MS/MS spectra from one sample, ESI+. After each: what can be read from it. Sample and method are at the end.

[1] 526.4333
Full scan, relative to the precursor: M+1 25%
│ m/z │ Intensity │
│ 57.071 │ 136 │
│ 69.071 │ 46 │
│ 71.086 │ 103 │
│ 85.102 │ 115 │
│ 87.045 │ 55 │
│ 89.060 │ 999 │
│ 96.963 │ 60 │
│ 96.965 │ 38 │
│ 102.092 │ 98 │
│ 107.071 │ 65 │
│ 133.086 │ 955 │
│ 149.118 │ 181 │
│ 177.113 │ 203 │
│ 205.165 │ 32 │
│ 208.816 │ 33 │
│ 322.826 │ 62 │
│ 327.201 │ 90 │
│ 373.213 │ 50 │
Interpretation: Likely formula C27H56O8 ([M+NH4]+, ion C27H60NO8+). Class: Organooxygen compounds. It comes off at 4.2 min. Energy setting: 27.5.
Peak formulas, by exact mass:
57.071 C4H9+
69.071 C5H9+
71.086 C5H11+
85.102 C6H13+
87.045 C4H7O2+
107.071 C4H11O3+
149.118 C7H17O3+
Possible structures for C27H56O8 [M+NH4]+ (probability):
CCCCCCCCCCCCCOCCOCCOCCOCCOCCOCCOCCO 0.13
CC(C)CCCCCCCCCCOCCOCCOCCOCCOCCOCCOCCO 0.07
CCCCCCCCCCCC(C)OCCOCCOCCOCCOCCOCCOCCO (in silico) 0.04
none of these 0.76

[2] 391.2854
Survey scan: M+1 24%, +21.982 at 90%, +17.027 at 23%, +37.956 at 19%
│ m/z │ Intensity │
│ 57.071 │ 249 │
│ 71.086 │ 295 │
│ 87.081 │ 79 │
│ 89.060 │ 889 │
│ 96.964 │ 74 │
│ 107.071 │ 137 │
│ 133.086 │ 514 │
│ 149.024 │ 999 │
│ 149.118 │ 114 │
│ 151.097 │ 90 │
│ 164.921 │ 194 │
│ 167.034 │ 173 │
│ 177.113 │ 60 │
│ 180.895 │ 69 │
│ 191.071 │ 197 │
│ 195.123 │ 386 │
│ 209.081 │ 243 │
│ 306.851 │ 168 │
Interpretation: Likely formula C24H38O4 ([M+H]+, ion C24H39O4+). It comes off at 4.2 min. Energy setting: 27.5.
Peak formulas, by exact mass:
57.071 C4H9+
71.086 C5H11+
87.081 C5H11O+
107.071 C4H11O3+
149.024 C8H5O3+
149.118 C7H17O3+
151.097 C6H15O4+
167.034 C8H7O4+
191.071 C11H11O3+
209.081 C11H13O4+
Possible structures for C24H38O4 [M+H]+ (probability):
1-O-propyl 2-O-tridecyl benzene-1,2-dicarboxylate, CCCCCCCCCCCCCOC(=O)c1ccccc1C(=O)OCCC 0.14
CCCCCCCCCCCCCOC(=O)c1ccc(C(=O)OCCC)cc1 (in silico) 0.03
none of these 0.83

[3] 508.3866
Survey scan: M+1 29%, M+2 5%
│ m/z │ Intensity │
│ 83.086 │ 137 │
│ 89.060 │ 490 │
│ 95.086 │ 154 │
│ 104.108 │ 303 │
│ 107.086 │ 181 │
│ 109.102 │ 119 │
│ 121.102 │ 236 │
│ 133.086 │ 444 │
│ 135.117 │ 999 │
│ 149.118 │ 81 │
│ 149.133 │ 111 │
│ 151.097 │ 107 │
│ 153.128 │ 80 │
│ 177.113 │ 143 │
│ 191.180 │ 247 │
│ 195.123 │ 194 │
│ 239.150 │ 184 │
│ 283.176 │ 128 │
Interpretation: Best ion formula, uncertain: C26H54NO8+. It comes off at 4.2 min. Energy setting: 27.5.
Peak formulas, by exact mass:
83.086 C6H11+
89.060 C4H9O2+
95.086 C7H11+
107.086 C8H11+
109.102 C8H13+
121.102 C9H13+
133.086 C6H13O3+
135.117 C10H15+
149.118 C7H17O3+
149.133 C11H17+
151.097 C6H15O4+
153.128 C10H17O+
177.113 C8H17O4+
191.180 C14H23+
195.123 C8H19O5+
239.150 C10H23O6+
283.176 C12H27O7+

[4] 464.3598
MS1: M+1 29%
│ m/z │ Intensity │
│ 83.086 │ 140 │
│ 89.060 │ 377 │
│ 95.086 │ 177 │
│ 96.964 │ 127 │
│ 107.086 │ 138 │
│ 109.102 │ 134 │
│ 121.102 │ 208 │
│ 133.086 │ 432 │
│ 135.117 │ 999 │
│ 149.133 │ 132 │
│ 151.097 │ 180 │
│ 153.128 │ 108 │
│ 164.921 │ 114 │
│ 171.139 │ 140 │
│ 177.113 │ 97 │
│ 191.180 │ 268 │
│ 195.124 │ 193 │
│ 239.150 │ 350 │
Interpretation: Best ion formula, uncertain: C24H50NO7+. This spectrum alone may not be enough to confirm it. It comes off at 4.2 min. Energy setting: 27.5.
Peak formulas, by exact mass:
83.086 C6H11+
95.086 C7H11+
107.086 C8H11+
109.102 C8H13+
121.102 C9H13+
135.117 C10H15+
149.133 C11H17+
151.097 C6H15O4+
153.128 C10H17O+
171.139 C10H19O2+
191.180 C14H23+
195.124 C8H19O5+
239.150 C10H23O6+
Possible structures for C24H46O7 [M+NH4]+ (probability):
Tetraethylene glycol di(2-ethylhexanoate), CCCCC(CC)C(=O)OCCOCCOCCOCCOC(=O)C(CC)CCCC 0.48
2-[2-[2-(2-octanoyloxyethoxy)ethoxy]ethoxy]ethyl octanoate, CCCCCCCC(=O)OCCOCCOCCOCCOC(=O)CCCCCCC 0.03
none of these 0.49

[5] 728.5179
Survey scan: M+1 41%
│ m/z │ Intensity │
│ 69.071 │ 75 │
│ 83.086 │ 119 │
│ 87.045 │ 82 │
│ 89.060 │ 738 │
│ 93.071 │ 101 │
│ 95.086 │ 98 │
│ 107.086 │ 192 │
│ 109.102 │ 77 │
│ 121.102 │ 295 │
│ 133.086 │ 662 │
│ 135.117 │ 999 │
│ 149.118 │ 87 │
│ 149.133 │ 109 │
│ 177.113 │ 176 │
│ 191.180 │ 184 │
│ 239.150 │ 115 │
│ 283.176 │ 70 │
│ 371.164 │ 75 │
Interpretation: Best ion formula, uncertain: C36H74NO13+. This spectrum alone may not be enough to confirm it. It comes off at 4.2 min. Energy setting: 27.5.
Peak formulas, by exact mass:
69.071 C5H9+
83.086 C6H11+
87.045 C4H7O2+
89.060 C4H9O2+
93.071 C7H9+
95.086 C7H11+
107.086 C8H11+
109.102 C8H13+
121.102 C9H13+
133.086 C6H13O3+
135.117 C10H15+
149.118 C7H17O3+
149.133 C11H17+
177.113 C8H17O4+
191.180 C14H23+
239.150 C10H23O6+
283.176 C12H27O7+
Possible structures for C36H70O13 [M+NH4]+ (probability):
CCCCCCCCCC(=O)OCCOCCOCCOCCOCCOCCOCCOCCOCCOCCOC(=O)CCCCC 0.12
CCCCC(CC)C(=O)OCCOCCOCCOCCOCCOCCOCCOCCOCCOCCOC(=O)C(CC)CCCC 0.08
CCCCCCCC(=O)OCCOCCOCCOCCOCCOCCOCCOCCOCCOCCOC(=O)C(CC)CCCC 0.04
none of these 0.76

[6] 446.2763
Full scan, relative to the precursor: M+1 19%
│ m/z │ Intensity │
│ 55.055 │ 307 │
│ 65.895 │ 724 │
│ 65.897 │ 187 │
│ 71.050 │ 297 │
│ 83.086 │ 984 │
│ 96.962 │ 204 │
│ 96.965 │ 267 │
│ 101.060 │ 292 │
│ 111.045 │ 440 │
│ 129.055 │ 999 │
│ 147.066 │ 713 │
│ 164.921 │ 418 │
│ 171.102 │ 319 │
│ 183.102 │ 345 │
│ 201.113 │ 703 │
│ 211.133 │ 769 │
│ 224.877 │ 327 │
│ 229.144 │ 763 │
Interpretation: Likely formula C22H36O8 ([M+NH4]+, ion C22H40NO8+). It comes off at 4.2 min. Energy setting: 27.5.
Peak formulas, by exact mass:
55.055 C4H7+
71.050 C4H7O+
83.086 C6H11+
101.060 C5H9O2+
111.045 C6H7O2+
129.055 C6H9O3+
147.066 C6H11O4+
171.102 C9H15O3+
183.102 C10H15O3+
201.113 C10H17O4+
211.133 C12H19O3+
229.144 C12H21O4+
Possible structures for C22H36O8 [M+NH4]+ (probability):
O=C1CCCCC(=O)OCCCCOC(=O)CCCCC(=O)OCCCCCCO1 (in silico) 0.09
CC1(C)COC(=O)CCCCC(=O)OCC(C)(C)COC(=O)CCCCC(=O)OC1 0.04
O=C1CCCCCCC(=O)OCCCCOC(=O)CCCCC(=O)OCCCCO1 (in silico) 0.03
none of these 0.84

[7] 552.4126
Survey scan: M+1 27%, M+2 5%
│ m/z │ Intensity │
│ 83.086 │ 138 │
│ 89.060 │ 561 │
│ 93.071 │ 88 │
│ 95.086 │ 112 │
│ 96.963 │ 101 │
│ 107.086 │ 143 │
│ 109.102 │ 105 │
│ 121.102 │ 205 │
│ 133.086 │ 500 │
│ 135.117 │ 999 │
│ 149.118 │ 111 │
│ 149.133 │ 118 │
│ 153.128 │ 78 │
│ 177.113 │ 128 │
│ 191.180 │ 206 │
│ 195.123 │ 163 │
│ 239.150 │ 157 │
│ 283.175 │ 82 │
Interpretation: Best ion formula, uncertain: C28H58NO9+. It comes off at 4.2 min. Energy setting: 27.5.
Peak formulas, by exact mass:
83.086 C6H11+
89.060 C4H9O2+
93.071 C7H9+
95.086 C7H11+
107.086 C8H11+
109.102 C8H13+
121.102 C9H13+
133.086 C6H13O3+
135.117 C10H15+
149.118 C7H17O3+
149.133 C11H17+
153.128 C10H17O+
177.113 C8H17O4+
191.180 C14H23+
195.123 C8H19O5+
239.150 C10H23O6+

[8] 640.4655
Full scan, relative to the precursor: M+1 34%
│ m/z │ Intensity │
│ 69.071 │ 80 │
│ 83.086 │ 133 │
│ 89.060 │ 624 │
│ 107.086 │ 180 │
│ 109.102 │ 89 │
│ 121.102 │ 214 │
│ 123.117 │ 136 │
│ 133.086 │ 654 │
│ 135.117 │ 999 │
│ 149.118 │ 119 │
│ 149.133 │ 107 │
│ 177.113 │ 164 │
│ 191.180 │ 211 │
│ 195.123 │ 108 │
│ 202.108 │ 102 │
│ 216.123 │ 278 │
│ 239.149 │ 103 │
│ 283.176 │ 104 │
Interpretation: Best ion formula, uncertain: C32H66NO11+. This spectrum alone may not be enough to confirm it. It comes off at 4.2 min. Energy setting: 27.5.
Peak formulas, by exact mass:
69.071 C5H9+
83.086 C6H11+
89.060 C4H9O2+
107.086 C8H11+
109.102 C8H13+
121.102 C9H13+
123.117 C9H15+
133.086 C6H13O3+
135.117 C10H15+
149.118 C7H17O3+
149.133 C11H17+
177.113 C8H17O4+
191.180 C14H23+
195.123 C8H19O5+
202.108 C9H16NO4+
216.123 C10H18NO4+
239.149 C10H23O6+
283.176 C12H27O7+

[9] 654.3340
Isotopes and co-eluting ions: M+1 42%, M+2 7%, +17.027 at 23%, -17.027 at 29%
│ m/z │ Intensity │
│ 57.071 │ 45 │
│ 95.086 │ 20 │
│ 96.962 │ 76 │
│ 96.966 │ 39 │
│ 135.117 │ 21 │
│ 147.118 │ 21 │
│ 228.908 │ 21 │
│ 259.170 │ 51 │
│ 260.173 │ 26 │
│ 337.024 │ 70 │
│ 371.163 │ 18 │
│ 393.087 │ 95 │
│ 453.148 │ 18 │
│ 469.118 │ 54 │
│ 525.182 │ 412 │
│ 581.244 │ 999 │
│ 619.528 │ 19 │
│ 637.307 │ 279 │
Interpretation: Best ion formula, uncertain: C33H54NO8P2+. It comes off at 4.2 min. Energy setting: 27.5.
Peak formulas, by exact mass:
57.071 C4H9+
259.170 C17H23O2+
337.024 C11H15O8P2+
393.087 C15H23O8P2+
469.118 C21H27O8P2+
525.182 C25H35O8P2+
581.244 C29H43O8P2+ loss of C4H11N
637.307 C33H51O8P2+ loss of NH3
Possible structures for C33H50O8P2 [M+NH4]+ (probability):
CC(C)(C)c1ccc(OP2(=O)OCC3(CO2)COP(=O)(Oc2ccc(C(C)(C)C)cc2C(C)(C)C)OC3)c(C(C)(C)C)c1 0.29
none of these 0.71

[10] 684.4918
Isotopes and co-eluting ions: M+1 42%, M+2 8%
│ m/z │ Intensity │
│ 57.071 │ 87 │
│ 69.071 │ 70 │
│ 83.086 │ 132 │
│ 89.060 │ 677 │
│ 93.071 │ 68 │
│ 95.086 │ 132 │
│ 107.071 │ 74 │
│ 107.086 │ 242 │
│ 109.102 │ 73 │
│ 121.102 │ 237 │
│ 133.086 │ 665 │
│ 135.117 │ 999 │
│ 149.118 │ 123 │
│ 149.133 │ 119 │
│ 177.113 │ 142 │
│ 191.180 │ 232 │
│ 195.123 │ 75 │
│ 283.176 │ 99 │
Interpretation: Likely formula C34H66O12 ([M+NH4]+, ion C34H70NO12+). It comes off at 4.2 min. Energy setting: 27.5.
Peak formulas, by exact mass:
57.071 C4H9+
69.071 C5H9+
83.086 C6H11+
89.060 C4H9O2+
93.071 C7H9+
95.086 C7H11+
107.071 C4H11O3+
107.086 C8H11+
109.102 C8H13+
121.102 C9H13+
133.086 C6H13O3+
135.117 C10H15+
149.118 C7H17O3+
149.133 C11H17+
177.113 C8H17O4+
191.180 C14H23+
195.123 C8H19O5+
283.176 C12H27O7+
Possible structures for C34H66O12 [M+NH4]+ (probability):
CC(C)CC(C)(C#CC(C)(CC(C)C)OCCOCCOCCOCCOCCO)OCCOCCOCCOCCOCCO 0.35
none of these 0.65

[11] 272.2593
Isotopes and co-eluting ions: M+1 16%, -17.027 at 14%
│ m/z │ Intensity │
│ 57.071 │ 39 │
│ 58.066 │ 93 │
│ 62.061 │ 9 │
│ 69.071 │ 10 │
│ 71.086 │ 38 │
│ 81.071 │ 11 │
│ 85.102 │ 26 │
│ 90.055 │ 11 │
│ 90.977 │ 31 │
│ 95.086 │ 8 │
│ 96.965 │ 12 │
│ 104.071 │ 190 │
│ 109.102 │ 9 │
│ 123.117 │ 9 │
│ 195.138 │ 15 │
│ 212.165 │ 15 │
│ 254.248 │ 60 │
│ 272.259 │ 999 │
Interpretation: [M+H]+ of C16H33NO2; probably 2-(Dodecyldimethylammonio)acetate, CCCCCCCCCCCC[N+](C)(C)CC(=O)[O-] or a near isomer. It comes off at 4.2 min. Energy setting: 27.5.
Peak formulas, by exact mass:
57.071 C4H9+
58.066 C3H8N+
62.061 C2H8NO+
69.071 C5H9+
71.086 C5H11+
81.071 C6H9+
85.102 C6H13+
90.055 C3H8NO2+
95.086 C7H11+
104.071 C4H10NO2+
109.102 C8H13+
123.117 C9H15+
254.248 C16H32NO+ loss of H2O
272.259 C16H34NO2+ precursor
Possible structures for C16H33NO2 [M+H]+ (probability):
2-(Dodecyldimethylammonio)acetate, CCCCCCCCCCCC[N+](C)(C)CC(=O)[O-] 0.72
none of these 0.28

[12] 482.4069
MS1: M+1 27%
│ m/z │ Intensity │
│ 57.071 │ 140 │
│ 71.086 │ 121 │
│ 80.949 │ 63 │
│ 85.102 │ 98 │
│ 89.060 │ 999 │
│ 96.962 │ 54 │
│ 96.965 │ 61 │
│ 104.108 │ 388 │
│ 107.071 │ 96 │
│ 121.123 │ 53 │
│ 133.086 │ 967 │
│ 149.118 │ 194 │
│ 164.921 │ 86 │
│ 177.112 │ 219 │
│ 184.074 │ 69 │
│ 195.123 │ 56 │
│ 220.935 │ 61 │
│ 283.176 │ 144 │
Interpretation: Best ion formula, uncertain: C25H56NO7+. It comes off at 4.3 min. Energy setting: 27.5.
Peak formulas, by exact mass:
57.071 C4H9+
71.086 C5H11+
85.102 C6H13+
107.071 C4H11O3+
149.118 C7H17O3+
195.123 C8H19O5+
283.176 C12H27O7+

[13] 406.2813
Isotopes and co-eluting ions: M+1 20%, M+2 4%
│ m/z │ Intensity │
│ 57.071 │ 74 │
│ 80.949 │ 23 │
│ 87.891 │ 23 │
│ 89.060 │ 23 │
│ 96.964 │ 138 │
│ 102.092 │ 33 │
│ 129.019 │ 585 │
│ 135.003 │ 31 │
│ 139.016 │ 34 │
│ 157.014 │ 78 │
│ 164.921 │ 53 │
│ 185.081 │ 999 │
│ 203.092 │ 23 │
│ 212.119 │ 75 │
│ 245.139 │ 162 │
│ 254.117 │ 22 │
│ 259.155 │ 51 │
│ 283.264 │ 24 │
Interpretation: [M+NH4]+ of C20H36O7; a weak lead is CCCCCCOC(=O)C(O)(CC(=O)OCCCC)CC(=O)OCCCC or something close to it. Class: Carboxylic acids and derivatives. It comes off at 4.3 min. Energy setting: 27.5.
Peak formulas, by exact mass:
57.071 C4H9+
129.019 C5H5O4+
157.014 C6H5O5+
185.081 C9H13O4+
245.139 C12H21O5+
259.155 C13H23O5+
Possible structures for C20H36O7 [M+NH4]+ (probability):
CCCCCCOC(=O)C(O)(CC(=O)OCCCC)CC(=O)OCCCC 0.41
CCCCCCOC(=O)CC(O)(CC(=O)OCCCC)C(=O)OCCCC (in silico) 0.07
none of these 0.52

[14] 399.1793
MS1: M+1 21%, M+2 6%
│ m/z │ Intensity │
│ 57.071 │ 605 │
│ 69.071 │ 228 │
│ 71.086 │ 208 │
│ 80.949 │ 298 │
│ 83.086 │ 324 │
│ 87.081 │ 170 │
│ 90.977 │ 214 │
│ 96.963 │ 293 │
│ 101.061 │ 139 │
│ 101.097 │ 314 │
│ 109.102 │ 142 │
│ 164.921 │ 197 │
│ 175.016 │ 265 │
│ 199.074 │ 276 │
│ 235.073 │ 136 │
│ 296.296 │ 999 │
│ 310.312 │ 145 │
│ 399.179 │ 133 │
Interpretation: Ion formula C18H32KO7+; adduct and structure open. Another ion of the same compound would help confirm this. It comes off at 4.3 min. Energy setting: 27.5.
Peak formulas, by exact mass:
57.071 C4H9+
69.071 C5H9+
71.086 C5H11+
83.086 C6H11+
87.081 C5H11O+
101.061 C5H9O2+
101.097 C6H13O+
109.102 C8H13+
175.016 C8H8KO2+
199.074 C8H16KO3+
235.073 C11H16KO3+
399.179 C18H32KO7+ precursor

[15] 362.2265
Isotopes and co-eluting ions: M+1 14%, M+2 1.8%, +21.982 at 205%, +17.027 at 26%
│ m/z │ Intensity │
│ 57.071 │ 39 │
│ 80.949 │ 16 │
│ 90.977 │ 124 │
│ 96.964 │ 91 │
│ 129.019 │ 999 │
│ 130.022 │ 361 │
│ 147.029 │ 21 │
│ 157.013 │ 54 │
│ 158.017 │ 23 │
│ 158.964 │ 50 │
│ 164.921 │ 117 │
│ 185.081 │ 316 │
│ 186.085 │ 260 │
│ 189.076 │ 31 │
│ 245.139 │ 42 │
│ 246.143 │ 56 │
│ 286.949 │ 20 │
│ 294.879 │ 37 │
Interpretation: [M+H]+ of C18H32O7, probably Tributyl citrate, CCCCOC(=O)CC(O)(CC(=O)OCCCC)C(=O)OCCCC. What was isolated is the M+1 isotope of that ion. It comes off at 4.3 min. Energy setting: 27.5.

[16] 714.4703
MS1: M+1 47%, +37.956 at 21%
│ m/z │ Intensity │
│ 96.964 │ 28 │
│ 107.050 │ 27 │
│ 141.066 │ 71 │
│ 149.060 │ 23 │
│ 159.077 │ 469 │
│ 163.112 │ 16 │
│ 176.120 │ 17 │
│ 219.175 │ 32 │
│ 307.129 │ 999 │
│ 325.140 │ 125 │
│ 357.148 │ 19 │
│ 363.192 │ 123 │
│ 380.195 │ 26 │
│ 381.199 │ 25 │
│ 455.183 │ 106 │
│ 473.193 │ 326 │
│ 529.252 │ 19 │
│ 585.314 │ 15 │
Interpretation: [M+NH4]+ of C40H60N2O8, probably Antioxidant 697, CC(C)(C)c1cc(CCC(=O)OCCNC(=O)C(=O)NCCOC(=O)CCc2cc(C(C)(C)C)c(O)c(C(C)(C)C)c2)cc(C(C)(C)C)c1O. It comes off at 4.3 min. Energy setting: 27.5.
Peak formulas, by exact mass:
141.066 C6H9N2O2+
159.077 C6H11N2O3+
307.129 C15H19N2O5+
325.140 C15H21N2O6+
363.192 C19H27N2O5+
473.193 C24H29N2O8+
Possible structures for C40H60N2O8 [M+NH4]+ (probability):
Antioxidant 697, CC(C)(C)c1cc(CCC(=O)OCCNC(=O)C(=O)NCCOC(=O)CCc2cc(C(C)(C)C)c(O)c(C(C)(C)C)c2)cc(C(C)(C)C)c1O 0.84
none of these 0.16

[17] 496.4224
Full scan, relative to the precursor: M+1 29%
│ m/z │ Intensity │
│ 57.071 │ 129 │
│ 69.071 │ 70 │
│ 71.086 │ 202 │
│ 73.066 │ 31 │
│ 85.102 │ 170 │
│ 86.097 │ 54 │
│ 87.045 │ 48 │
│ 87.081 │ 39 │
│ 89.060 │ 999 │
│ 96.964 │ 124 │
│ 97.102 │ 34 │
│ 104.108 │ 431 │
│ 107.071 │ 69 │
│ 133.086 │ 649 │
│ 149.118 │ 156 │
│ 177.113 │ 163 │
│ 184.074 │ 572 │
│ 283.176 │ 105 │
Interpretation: Low-mass fragments fit 149.118 C7H17O3+, 133.086 C6H13O3+, 107.071 C4H11O3+, 104.108 C5H14NO+, 89.060 C4H9O2+, 86.097 C5H12N+, 85.102 C6H13+. It comes off at 4.3 min. Energy setting: 27.5.

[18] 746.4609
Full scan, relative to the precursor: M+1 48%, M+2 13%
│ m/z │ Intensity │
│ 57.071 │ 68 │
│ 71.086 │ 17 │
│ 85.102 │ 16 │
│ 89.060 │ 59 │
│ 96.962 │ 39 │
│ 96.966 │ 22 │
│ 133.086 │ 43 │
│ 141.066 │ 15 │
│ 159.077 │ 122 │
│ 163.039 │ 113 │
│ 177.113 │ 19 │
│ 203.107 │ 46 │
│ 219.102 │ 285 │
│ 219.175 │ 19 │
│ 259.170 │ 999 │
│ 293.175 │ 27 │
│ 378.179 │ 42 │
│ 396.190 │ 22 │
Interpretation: Ranked ion formulas (unconfirmed): C40H64N3O10+ (score 0.10, explains 85%). Low-mass fragments fit 159.077 C6H11N2O3+, 89.060 C4H9O2+. It comes off at 4.3 min. Energy setting: 27.5.

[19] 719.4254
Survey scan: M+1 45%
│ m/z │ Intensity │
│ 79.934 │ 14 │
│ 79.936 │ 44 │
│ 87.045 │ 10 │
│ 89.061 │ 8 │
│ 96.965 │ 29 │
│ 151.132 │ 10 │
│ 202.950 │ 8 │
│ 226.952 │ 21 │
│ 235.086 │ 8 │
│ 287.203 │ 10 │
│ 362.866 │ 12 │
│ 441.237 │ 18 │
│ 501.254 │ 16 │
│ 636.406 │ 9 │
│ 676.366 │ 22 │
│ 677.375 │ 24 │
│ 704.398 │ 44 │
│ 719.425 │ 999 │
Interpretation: Best ion formula, uncertain: C40H60N2NaO8+. Another ion of the same compound would help confirm this. It comes off at 4.3 min. Energy setting: 27.5.

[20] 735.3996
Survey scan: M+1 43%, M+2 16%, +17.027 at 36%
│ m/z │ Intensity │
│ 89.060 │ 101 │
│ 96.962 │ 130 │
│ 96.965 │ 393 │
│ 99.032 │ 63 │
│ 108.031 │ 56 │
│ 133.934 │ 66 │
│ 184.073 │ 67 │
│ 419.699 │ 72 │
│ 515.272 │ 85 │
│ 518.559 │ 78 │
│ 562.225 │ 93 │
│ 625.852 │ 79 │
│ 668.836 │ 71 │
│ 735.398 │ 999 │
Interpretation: Best ion formula, uncertain: C40H60KN2O8+. Another ion of the same compound would help confirm this. It comes off at 4.3 min. Energy setting: 27.5.

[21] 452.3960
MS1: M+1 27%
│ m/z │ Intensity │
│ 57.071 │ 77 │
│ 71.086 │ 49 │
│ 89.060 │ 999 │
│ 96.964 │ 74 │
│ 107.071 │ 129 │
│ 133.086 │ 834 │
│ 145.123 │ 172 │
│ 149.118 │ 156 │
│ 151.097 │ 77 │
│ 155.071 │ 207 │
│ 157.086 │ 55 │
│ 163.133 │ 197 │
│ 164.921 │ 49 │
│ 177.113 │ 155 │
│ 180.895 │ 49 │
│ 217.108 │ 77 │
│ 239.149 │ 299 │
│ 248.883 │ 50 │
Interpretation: Likely formula C24H50O6 ([M+NH4]+, ion C24H54NO6+). It comes off at 4.3 min. Energy setting: 27.5.
Peak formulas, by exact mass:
57.071 C4H9+
71.086 C5H11+
107.071 C4H11O3+
145.123 C8H17O2+
149.118 C7H17O3+
151.097 C6H15O4+
155.071 C8H11O3+
157.086 C8H13O3+
163.133 C8H19O3+
239.149 C10H23O6+
Possible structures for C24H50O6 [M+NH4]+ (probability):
CCCCCCCCCCCCCCOCCOCCOCCOCCOCCO 0.30
CCCCCCCCCCOCCOCCOCCOCCOCCOCCCC 0.09
none of these 0.61

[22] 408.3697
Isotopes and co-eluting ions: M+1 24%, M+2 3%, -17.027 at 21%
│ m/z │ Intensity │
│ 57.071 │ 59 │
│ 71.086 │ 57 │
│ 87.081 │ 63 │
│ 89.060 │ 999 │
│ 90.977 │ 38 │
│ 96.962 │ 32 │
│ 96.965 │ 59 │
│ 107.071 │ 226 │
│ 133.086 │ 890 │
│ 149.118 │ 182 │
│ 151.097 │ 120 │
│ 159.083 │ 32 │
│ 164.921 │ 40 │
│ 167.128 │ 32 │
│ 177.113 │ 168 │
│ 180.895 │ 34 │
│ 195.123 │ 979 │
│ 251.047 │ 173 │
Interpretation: [M+NH4]+ of C22H46O5; a weak lead is 2-[2-[2-(2-tetradecoxyethoxy)ethoxy]ethoxy]ethanol, CCCCCCCCCCCCCCOCCOCCOCCOCCO or something close to it. It comes off at 4.3 min. Energy setting: 27.5.
Peak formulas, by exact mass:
57.071 C4H9+
71.086 C5H11+
87.081 C5H11O+
107.071 C4H11O3+
149.118 C7H17O3+
151.097 C6H15O4+
195.123 C8H19O5+
Possible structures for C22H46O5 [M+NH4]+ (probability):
2-[2-[2-(2-tetradecoxyethoxy)ethoxy]ethoxy]ethanol, CCCCCCCCCCCCCCOCCOCCOCCOCCO 0.62
none of these 0.38

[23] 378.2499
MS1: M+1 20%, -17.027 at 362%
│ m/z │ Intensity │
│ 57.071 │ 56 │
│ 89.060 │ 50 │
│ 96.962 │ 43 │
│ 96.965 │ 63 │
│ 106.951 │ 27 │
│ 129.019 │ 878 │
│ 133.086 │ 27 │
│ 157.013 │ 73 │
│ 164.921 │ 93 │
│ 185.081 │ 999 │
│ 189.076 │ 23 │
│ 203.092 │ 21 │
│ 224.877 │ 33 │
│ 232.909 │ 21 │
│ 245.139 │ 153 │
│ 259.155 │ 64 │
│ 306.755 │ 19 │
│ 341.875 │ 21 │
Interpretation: [M+NH4]+ of C18H32O7, probably Tributyl citrate, CCCCOC(=O)CC(O)(CC(=O)OCCCC)C(=O)OCCCC. It comes off at 4.3 min. Energy setting: 27.5.
Peak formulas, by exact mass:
57.071 C4H9+ from *CCCC
89.060 C4H9O2+
129.019 C5H5O4+
157.013 C6H5O5+
185.081 C9H13O4+
245.139 C12H21O5+ from *C(O)(CC(=O)OCCCC)C(=O)OCCCC
259.155 C13H23O5+
Possible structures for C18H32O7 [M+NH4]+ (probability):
Tributyl citrate, CCCCOC(=O)CC(O)(CC(=O)OCCCC)C(=O)OCCCC 0.73
tris(2-methylpropyl) 2-hydroxypropane-1,2,3-tricarboxylate, CC(C)COC(=O)CC(O)(CC(=O)OCC(C)C)C(=O)OCC(C)C 0.05
dibutyl 2-(1-butylperoxyethenyl)-2-hydroxybutanedioate, C=C(OOCCCC)C(O)(CC(=O)OCCCC)C(=O)OCCCC 0.03
none of these 0.19

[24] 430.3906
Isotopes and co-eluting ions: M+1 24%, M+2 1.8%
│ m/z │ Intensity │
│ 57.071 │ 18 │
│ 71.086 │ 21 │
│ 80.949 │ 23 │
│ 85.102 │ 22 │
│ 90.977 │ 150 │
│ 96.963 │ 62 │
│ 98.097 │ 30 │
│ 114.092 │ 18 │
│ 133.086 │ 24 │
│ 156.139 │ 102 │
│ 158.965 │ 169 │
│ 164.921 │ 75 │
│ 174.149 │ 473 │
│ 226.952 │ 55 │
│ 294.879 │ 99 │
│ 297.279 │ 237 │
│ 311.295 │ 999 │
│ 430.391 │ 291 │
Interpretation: Likely formula C25H51NO4 ([M+H]+, ion C25H52NO4+). This scan alone may not settle the call. It comes off at 4.3 min. Energy setting: 27.5.
Peak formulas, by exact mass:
156.139 C9H18NO+
174.149 C9H20NO2+
297.279 C19H37O2+
311.295 C20H39O2+
430.391 C25H52NO4+ precursor
Possible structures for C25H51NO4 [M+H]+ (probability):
CCCCCCCCCCCCCCCC(=O)OC(C)CN(CC(C)O)CC(C)O (in silico) 0.11
none of these 0.89

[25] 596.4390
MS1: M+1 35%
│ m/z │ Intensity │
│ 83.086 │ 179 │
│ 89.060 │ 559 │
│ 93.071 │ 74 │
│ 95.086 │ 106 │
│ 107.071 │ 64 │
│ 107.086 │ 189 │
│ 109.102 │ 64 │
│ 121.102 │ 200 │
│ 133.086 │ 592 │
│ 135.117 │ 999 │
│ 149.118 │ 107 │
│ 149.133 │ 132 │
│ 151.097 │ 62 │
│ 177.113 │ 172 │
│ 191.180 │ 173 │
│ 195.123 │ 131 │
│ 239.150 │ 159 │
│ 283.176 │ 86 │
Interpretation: Best ion formula, uncertain: C30H62NO10+. It comes off at 4.3 min. Energy setting: 27.5.
Peak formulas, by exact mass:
83.086 C6H11+
89.060 C4H9O2+
93.071 C7H9+
95.086 C7H11+
107.071 C4H11O3+
107.086 C8H11+
109.102 C8H13+
121.102 C9H13+
133.086 C6H13O3+
135.117 C10H15+
149.118 C7H17O3+
149.133 C11H17+
151.097 C6H15O4+
177.113 C8H17O4+
191.180 C14H23+
195.123 C8H19O5+
239.150 C10H23O6+
283.176 C12H27O7+

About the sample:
Sample origin: Homo sapiens
Mass spectrometer: Thermo Q Exactive Orbitrap
Preparation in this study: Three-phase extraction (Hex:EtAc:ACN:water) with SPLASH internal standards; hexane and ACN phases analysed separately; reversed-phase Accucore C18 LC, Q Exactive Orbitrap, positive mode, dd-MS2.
Material: adipose tissue
Clinical group: healthy
Extract: acetonitrile phase (polar lipids)
Sample: extraction phase: ACN; sample source: Abdominal WAT
Title: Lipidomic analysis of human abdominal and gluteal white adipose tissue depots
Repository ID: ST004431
